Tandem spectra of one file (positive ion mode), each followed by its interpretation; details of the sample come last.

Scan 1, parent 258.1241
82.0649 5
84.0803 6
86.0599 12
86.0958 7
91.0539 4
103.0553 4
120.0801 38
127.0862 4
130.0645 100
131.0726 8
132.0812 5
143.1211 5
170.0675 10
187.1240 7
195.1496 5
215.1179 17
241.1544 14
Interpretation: Tentative composition C14H16N3O2+. tR 2.2 min.
Peak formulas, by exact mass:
  82.0649 C5H8N+
  84.0803 C5H10N+
  86.0599 C4H8NO+
  91.0539 C7H7+
  127.0862 C6H11N2O+
  130.0645 C9H8N+
  132.0812 C9H10N+
  215.1179 C13H15N2O+ (HNCO lost)

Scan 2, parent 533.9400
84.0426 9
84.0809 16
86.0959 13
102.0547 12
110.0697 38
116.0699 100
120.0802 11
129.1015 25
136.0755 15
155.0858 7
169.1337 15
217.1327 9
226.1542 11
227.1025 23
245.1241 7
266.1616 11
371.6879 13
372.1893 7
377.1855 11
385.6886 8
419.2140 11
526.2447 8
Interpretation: Fragments with one fitting formula: 169.1337 C9H17N2O+, 155.0858 C12H11+, 116.0699 C5H10NO2+, 102.0547 C4H8NO2+, 86.0959 C5H12N+, 84.0809 C5H10N+. Commonly read as 84.0809 (lysine or pipecolate immonium), though other structures fit. No formula scored well. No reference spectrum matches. tR 2.5 min.

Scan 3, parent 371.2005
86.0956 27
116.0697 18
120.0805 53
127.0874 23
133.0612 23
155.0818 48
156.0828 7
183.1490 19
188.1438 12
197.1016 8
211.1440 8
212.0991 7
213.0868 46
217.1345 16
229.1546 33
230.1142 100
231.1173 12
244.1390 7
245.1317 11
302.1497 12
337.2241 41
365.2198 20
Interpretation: Fragments with one fitting formula: 116.0697 C5H10NO2+, 86.0956 C5H12N+. Commonly read as 86.0956 (leucine or isoleucine immonium), though other structures fit. No formula scored well. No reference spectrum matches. tR 2.5 min.

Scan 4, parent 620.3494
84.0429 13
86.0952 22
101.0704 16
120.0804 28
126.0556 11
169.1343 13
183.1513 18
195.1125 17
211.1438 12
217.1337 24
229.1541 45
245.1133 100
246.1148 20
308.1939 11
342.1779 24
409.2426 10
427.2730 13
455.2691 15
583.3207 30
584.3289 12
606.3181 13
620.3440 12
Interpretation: Losses from the precursor: 2 H2O to 584.3289. Fragments with one fitting formula: 126.0556 C6H8NO2+, 101.0704 C4H9N2O+, 86.0952 C5H12N+. Commonly read as 86.0952 (leucine or isoleucine immonium), though other structures fit. No formula scored well. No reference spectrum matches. tR 2.9 min.

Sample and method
Species named by the depositors: Homo sapiens
MS platform: maXis
Preparation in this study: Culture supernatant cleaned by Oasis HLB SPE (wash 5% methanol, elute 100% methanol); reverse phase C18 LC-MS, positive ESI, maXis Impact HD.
Run details: material: culture supernatant; medium: brain heart infusion broth; extract: SPE, 100% methanol elution; method: C18 reverse phase, positive ESI, maXis Impact HD; setting: anaerobic; strain: Lactobacillus gasseri EX336960VC02
Dataset: HMP cultures full set
Keywords: bacteria, cultures, gut
MassIVE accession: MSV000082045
